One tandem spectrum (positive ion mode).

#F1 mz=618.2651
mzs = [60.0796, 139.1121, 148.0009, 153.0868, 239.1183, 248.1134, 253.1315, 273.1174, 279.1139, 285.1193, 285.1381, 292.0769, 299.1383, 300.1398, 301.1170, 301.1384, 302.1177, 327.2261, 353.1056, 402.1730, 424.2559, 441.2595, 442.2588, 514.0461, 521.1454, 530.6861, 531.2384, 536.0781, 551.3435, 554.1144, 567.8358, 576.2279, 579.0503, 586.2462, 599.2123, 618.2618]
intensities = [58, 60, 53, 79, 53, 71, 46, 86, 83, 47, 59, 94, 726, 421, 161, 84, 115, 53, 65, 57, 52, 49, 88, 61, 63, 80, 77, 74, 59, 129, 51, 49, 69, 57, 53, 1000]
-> By mass alone: 139.1121 C9H15O+, 60.0796 C3H10N+.

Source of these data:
Sample origin: Homo sapiens
Instrument: 6545 Q-TOF LC/MS
Study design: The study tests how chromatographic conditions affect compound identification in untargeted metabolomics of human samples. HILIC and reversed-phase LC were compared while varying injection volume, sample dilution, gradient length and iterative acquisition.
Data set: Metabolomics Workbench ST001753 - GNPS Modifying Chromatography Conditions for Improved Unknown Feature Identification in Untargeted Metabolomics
